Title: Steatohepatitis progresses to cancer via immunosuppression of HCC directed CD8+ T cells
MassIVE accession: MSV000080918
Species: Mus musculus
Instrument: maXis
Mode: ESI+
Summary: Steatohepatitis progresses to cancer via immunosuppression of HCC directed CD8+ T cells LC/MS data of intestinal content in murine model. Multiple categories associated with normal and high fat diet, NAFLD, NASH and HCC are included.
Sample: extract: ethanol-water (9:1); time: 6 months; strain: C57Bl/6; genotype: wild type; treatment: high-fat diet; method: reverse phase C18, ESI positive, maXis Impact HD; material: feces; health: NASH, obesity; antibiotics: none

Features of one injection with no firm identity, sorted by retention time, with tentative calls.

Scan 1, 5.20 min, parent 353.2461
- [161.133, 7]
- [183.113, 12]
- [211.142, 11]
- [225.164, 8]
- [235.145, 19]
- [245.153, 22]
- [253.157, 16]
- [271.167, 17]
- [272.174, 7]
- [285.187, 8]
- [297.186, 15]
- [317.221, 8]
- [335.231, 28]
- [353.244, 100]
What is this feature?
Tentative composition C24H33O2+.

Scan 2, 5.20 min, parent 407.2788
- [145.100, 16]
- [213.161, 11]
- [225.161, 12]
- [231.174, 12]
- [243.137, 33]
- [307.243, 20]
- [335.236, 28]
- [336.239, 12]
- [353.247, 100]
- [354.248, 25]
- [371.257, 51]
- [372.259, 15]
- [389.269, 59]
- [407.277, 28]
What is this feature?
Ion C24H39O5+, likely [M+H]+ of C24H38O5; structure open. This scan alone may not settle the call.
Assigned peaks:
- 145.100 = C11H13+
- 231.174 = C16H23O+
- 335.236 = C24H31O+ (loss of H8O4)
- 353.247 = C24H33O2+ (loss of 3 H2O)
- 371.257 = C24H35O3+ (loss of 2 H2O)
- 389.269 = C24H37O4+ (loss of H2O)
- 407.277 = C24H39O5+ (precursor)
Ranked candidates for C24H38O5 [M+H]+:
- 3-alpha-7-beta-12-keto, CC(CCC(=O)O)C1CCC2C3C(O)CC4CC(O)CCC4(C)C3CC(=O)C12C 6%
- CC1CC(=O)C(C)(CCC(=O)O)C2CCC3(C)C(C(C)CCC(=O)O)CCC3C12 4%
- 3alpha,9alpha-Dihydroxy-11-oxo-5beta-cholan-24-oic Acid, CC(CCC(=O)O)C1CCC2C3CCC4CC(O)CCC4(C)C3(O)C(=O)CC12C 3%
- 7-Ketodeoxycholic acid, CC(CCC(=O)O)C1CCC2C3C(=O)CC4CC(O)CCC4(C)C3CC(O)C12C 3%
- none of these 84%

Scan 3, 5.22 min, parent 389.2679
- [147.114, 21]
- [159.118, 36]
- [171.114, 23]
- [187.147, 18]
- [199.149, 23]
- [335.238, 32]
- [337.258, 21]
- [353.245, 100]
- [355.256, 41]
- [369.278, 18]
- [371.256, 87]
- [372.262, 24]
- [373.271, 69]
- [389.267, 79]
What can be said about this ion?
Composition C24H37O4+; not identified further. This scan alone may not settle the call.

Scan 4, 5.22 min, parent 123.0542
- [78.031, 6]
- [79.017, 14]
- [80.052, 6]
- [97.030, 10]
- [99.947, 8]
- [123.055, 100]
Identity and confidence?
Tentatively Nicotinamide, NC(=O)c1cccnc1 or a related isomer (C6H6N2O, [M+H]+).

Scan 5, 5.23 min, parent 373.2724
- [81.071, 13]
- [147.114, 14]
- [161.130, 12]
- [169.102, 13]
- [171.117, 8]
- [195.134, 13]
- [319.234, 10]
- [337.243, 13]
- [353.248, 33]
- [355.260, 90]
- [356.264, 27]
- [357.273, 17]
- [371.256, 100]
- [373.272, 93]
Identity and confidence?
Composition C24H37O3+; not identified further.

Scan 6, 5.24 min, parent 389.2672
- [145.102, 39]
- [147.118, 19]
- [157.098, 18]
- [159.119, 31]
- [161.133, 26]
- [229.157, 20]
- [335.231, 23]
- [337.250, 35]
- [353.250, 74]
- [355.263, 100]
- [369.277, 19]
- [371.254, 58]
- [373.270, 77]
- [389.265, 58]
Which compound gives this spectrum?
Composition C24H37O4+; not identified further. This scan alone may not settle the call.

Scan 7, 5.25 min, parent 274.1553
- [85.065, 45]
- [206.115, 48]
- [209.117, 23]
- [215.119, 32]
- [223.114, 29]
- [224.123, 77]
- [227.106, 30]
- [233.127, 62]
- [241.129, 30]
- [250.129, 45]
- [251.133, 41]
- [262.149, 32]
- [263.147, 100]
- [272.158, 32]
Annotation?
By mass alone: 85.065 C5H9O+.

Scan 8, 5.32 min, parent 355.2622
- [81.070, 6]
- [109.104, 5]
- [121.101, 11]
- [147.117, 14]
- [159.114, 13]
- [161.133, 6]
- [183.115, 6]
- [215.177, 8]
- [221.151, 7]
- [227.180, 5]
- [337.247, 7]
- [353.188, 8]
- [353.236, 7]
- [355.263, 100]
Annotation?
Composition C24H35O2+; not identified further. Possibly formed in the source.

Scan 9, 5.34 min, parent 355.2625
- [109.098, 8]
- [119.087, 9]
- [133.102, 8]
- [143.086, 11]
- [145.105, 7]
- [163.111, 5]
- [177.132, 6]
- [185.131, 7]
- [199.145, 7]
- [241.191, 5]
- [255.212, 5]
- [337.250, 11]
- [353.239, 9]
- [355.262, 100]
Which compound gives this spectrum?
Composition C24H35O2+; not identified further. Possibly formed in the source.

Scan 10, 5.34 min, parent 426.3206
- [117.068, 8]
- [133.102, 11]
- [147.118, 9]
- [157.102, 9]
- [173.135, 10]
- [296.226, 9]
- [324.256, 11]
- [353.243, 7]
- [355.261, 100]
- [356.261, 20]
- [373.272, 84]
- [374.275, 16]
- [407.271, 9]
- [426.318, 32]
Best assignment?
Likely cholic acid, CC(CCC(=O)O)C1CCC2C3C(O)CC4CC(O)CCC4(C)C3CC(O)C12C or a close isomer (C24H40O5, [M+NH4]+). Class: Steroids and steroid derivatives. This scan alone may not settle the call.
Assigned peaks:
- 157.102 = C12H13+
- 355.261 = C24H35O2+ (loss of H9NO3)
- 373.272 = C24H37O3+ (loss of 2 H2O + NH3)
- 426.318 = C24H44NO5+ (precursor)
Ranked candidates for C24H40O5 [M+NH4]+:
- cholic acid, CC(CCC(=O)O)C1CCC2C3C(O)CC4CC(O)CCC4(C)C3CC(O)C12C 23%
- 1,3,12-Trihydroxycholan-24-oic acid, CC(CCC(=O)O)C1CCC2C3CCC4CC(O)CC(O)C4(C)C3CC(O)C12C 9%
- 1beta,3alpha,7alpha-Trihydroxy-5beta-cholan-24-oic Acid, CC(CCC(=O)O)C1CCC2C3C(O)CC4CC(O)CC(O)C4(C)C3CCC12C 7%
- avicholic acid, CC(CCC(=O)O)C1C(O)CC2C3C(O)CC4CC(O)CCC4(C)C3CCC21C 4%
- CC(CCC(=O)O)C1CCC2C3C(O)CC4CCC(O)CC4(C)C3CC(O)C12C 3%
- none of these 54%

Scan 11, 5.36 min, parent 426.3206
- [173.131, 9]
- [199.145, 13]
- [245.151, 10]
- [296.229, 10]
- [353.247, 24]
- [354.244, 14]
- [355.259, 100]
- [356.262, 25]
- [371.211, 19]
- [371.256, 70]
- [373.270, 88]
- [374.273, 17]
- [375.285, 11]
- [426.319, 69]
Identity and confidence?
Likely cholic acid, CC(CCC(=O)O)C1CCC2C3C(O)CC4CC(O)CCC4(C)C3CC(O)C12C or a close isomer (C24H40O5, [M+NH4]+).

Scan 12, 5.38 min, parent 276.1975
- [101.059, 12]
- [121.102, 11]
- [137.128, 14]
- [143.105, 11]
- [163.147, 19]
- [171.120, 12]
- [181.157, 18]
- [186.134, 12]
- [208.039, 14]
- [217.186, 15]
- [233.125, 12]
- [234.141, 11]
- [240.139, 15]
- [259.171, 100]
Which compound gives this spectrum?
Tentative composition C14H30NO2S+. This scan alone may not settle the call.
Assigned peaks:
- 101.059 = C5H9O2+
- 121.102 = C9H13+
- 143.105 = C8H15O2+
- 163.147 = C12H19+
- 171.120 = C10H19S+
- 181.157 = C12H21O+ (loss of C2H9NOS)
- 259.171 = C14H27O2S+ (loss of NH3)

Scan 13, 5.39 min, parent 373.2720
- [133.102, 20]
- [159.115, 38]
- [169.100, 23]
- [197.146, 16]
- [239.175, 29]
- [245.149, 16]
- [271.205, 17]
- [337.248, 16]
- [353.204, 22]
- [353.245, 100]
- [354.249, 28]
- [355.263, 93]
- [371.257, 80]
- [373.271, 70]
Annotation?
Composition C24H37O3+; not identified further. Possibly formed in the source.

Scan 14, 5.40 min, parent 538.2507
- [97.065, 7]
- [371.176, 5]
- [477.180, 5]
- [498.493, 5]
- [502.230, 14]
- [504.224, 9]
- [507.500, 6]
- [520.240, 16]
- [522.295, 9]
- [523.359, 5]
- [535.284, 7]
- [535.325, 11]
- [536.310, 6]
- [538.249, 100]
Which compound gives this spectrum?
Neutral losses: H2O to 520.240, 2 H2O to 502.230.

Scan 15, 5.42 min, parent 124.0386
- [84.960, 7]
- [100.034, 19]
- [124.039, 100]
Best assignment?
Tentative composition C6H6NO2+. This scan alone may not settle the call.

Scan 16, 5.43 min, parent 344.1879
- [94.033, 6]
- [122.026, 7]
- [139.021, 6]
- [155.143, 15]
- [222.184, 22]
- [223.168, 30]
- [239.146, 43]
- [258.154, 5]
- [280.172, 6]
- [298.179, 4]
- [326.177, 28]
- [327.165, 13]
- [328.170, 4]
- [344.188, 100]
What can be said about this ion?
Ion C17H30NO4S+, likely [M+H]+ of C17H29NO4S; structure open.
Assigned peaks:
- 94.033 = C2H8NOS+
- 122.026 = C3H8NO2S+
- 139.021 = C7H7OS+
- 155.143 = C10H19O+
- 222.184 = C14H24NO+
- 223.168 = C14H23O2+
- 239.146 = C14H23OS+
- 280.172 = C16H26NOS+ (loss of CH2O2 + H2O)
- 326.177 = C17H28NO3S+ (loss of H2O)
- 344.188 = C17H30NO4S+ (precursor)

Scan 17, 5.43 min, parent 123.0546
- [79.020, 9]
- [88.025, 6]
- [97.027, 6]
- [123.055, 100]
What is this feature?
Tentative composition C6H7N2O+. This scan alone may not settle the call.

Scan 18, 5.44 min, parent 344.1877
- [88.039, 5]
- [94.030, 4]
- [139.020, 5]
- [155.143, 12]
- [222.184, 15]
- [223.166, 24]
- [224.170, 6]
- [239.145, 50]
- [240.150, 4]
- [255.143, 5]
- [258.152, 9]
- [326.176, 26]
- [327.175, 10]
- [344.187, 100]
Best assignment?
Ion C17H30NO4S+, likely [M+H]+ of C17H29NO4S; structure open.
Assigned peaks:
- 88.039 = C3H6NO2+
- 139.020 = C7H7OS+
- 222.184 = C14H24NO+
- 239.145 = C14H23OS+
- 258.152 = C13H24NO2S+ (loss of C4H6O2)
- 326.176 = C17H28NO3S+ (loss of H2O)
- 344.187 = C17H30NO4S+ (precursor)

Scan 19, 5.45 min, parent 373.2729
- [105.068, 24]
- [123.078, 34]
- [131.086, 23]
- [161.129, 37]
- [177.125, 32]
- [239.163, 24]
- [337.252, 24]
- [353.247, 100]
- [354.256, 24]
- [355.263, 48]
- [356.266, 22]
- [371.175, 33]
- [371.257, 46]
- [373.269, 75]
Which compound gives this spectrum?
Composition C24H37O3+; not identified further.

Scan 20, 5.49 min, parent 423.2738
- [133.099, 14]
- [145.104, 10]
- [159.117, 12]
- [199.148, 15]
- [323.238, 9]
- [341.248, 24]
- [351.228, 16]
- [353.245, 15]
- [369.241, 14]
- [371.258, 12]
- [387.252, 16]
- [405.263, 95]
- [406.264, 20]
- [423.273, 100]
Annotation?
Ion C24H39O6+, likely [M+H]+ of C24H38O6; structure open.
Assigned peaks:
- 133.099 = C10H13+
- 159.117 = C12H15+
- 199.148 = C15H19+
- 341.248 = C23H33O2+ (loss of CH6O4)
- 351.228 = C24H31O2+ (loss of H8O4)
- 369.241 = C24H33O3+ (loss of 3 H2O)
- 387.252 = C24H35O4+ (loss of 2 H2O)
- 405.263 = C24H37O5+ (loss of H2O)
- 423.273 = C24H39O6+ (precursor)

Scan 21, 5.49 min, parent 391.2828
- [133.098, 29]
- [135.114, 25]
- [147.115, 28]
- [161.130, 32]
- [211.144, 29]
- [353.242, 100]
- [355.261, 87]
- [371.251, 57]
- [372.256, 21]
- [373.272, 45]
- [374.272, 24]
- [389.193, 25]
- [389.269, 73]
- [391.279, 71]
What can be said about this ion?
Composition C24H39O4+; not identified further. Much of the strong signal is not assigned to this ion.

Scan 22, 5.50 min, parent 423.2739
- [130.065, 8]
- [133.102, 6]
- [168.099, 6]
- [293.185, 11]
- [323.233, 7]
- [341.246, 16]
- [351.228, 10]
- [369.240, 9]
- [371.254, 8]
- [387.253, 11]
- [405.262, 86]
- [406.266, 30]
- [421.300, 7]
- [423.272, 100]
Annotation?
Ion C24H39O6+, likely [M+H]+ of C24H38O6; structure open.
Assigned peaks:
- 133.102 = C10H13+
- 341.246 = C23H33O2+ (loss of CH6O4)
- 351.228 = C24H31O2+ (loss of H8O4)
- 369.240 = C24H33O3+ (loss of 3 H2O)
- 387.253 = C24H35O4+ (loss of 2 H2O)
- 405.262 = C24H37O5+ (loss of H2O)
- 423.272 = C24H39O6+ (precursor)

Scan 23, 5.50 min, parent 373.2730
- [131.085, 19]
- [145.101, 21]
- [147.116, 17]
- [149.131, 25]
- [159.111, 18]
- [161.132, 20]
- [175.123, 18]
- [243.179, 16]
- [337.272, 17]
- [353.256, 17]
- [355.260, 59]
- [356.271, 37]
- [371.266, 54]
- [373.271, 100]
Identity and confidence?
Composition C24H37O3+; not identified further.

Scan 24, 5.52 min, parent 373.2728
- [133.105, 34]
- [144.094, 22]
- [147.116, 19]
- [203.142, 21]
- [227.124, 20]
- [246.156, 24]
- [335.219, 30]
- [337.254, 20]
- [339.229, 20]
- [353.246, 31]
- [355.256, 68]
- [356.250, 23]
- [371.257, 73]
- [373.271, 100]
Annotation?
Composition C24H37O3+; not identified further. Much of the strong signal is not assigned to this ion.

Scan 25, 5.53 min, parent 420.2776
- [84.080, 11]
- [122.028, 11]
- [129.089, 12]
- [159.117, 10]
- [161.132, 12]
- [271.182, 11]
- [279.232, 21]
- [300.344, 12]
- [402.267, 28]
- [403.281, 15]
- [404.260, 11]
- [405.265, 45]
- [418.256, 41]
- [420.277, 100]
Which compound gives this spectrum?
Tentative composition C21H42NO5S+. This scan alone may not settle the call.

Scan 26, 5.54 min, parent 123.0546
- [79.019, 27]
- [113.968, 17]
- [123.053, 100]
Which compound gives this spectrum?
Tentative composition C6H7N2O+. This scan alone may not settle the call.

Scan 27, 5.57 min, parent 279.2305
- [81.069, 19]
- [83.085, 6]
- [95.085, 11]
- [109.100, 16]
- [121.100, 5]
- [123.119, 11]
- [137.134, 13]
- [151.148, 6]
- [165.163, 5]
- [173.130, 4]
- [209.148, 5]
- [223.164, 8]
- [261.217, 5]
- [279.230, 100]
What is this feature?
Composition C18H31O2+; not identified further.

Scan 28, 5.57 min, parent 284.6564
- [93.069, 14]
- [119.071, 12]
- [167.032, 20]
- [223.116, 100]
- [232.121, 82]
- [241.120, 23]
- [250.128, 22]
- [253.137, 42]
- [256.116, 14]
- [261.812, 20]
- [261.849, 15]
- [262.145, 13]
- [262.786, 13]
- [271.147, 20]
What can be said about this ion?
Unknown.

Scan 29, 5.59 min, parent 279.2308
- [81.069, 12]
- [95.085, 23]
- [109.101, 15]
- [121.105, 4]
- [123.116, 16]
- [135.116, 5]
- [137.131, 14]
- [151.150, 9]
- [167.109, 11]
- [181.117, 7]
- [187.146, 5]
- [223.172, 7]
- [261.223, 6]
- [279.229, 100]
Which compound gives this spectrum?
Candidate ion formulas, none certain: C18H31O2+ (score 0.70, explains 45%). Top candidate: [M+H]+ of C18H30O2. Assuming C18H31O2+: main product ions: 135.116 C10H15+, 123.116 C9H15+, 109.101 C8H13+, 95.085 C7H11+, 81.069 C6H9+.
